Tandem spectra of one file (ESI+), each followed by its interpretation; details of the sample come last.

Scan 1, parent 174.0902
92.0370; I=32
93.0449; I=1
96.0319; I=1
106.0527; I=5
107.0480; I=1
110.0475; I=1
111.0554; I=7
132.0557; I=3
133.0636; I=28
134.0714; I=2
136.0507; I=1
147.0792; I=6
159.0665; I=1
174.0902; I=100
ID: Losses from the precursor: HCN to 147.0792. Fragments with one fitting formula: 134.0714 C7H8N3+, 132.0557 C7H6N3+. Retention 773 s.

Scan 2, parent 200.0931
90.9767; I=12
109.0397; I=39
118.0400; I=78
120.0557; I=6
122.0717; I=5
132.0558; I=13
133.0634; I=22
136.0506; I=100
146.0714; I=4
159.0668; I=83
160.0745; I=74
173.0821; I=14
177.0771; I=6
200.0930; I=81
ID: Losses from the precursor: HCN to 173.0821. Peaks explained: 159.0668 C8H7N4+, 118.0400 C6H4N3+. Ion formula C10H10N5+; adduct and structure open. Confidence 0.93. Retention 775 s.

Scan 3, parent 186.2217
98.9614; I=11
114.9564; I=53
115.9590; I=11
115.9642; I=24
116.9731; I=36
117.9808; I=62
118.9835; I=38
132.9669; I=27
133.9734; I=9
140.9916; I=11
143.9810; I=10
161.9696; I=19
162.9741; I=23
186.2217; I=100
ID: Likely inorganic or metal-containing ion. Confidence 0.80. Retention 785 s.

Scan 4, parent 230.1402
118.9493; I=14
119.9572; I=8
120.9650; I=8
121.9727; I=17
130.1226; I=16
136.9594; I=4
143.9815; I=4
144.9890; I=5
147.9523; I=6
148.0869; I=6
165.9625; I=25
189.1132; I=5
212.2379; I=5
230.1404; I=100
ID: Ion formula C12H16N5+; adduct and structure open. Another ion of the same compound would help confirm this. Retention 786 s.

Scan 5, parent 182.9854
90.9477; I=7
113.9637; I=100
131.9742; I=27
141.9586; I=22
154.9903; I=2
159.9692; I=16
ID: Likely inorganic or metal-containing ion. Confidence 0.80. Retention 787 s.

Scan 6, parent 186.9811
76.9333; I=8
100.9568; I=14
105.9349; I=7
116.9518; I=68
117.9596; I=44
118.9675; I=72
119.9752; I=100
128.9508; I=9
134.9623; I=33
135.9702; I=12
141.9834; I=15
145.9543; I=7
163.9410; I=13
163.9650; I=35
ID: Likely inorganic or metal-containing ion. Confidence 0.80. Retention 787 s.

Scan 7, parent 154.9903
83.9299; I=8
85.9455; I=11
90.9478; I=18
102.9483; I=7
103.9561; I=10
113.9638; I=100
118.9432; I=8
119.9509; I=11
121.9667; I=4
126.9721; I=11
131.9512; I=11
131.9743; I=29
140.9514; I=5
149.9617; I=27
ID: Likely inorganic or metal-containing ion. Confidence 0.80. Retention 788 s.

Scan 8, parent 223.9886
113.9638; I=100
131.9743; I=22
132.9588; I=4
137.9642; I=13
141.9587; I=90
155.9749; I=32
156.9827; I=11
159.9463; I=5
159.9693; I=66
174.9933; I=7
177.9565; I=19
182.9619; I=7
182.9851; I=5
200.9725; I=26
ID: Likely inorganic or metal-containing ion. Confidence 0.80. Retention 788 s.

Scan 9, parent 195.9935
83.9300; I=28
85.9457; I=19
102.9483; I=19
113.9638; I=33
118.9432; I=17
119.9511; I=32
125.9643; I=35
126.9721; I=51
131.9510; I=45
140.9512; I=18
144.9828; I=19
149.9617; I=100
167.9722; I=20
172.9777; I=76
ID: Likely inorganic or metal-containing ion. Confidence 0.80. Retention 789 s.

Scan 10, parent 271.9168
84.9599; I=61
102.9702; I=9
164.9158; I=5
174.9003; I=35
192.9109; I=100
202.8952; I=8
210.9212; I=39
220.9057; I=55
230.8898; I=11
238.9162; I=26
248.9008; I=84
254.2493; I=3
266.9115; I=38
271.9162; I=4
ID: Likely inorganic or metal-containing ion. Confidence 0.80. Retention 789 s.

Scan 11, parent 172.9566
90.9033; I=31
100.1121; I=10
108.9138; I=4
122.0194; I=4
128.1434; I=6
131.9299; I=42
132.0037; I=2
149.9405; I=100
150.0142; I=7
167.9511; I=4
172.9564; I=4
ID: Likely inorganic or metal-containing ion. Confidence 0.80. Retention 790 s.

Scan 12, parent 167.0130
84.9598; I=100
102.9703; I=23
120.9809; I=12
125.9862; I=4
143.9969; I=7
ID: Likely inorganic or metal-containing ion. Confidence 0.80. Retention 794 s.

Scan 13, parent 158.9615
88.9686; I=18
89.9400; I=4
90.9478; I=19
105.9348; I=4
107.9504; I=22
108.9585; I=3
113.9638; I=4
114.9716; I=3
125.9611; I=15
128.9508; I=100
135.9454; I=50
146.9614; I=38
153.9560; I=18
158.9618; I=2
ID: Likely inorganic or metal-containing ion. Confidence 0.80. Retention 797 s.

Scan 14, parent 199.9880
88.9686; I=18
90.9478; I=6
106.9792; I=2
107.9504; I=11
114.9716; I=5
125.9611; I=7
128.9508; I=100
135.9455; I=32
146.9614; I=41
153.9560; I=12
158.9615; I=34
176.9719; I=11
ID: Likely inorganic or metal-containing ion. Confidence 0.80. Retention 800 s.

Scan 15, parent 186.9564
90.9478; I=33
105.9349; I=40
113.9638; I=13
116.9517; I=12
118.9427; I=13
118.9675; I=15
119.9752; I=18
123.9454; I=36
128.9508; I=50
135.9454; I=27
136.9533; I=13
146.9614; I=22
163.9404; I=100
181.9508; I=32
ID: Likely inorganic or metal-containing ion. Confidence 0.80. Retention 813 s.

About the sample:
Mass spectrometer: Q Exactive
Run details: run type: blank
Dataset: Moorea2021 Diel PearlJam Recharge
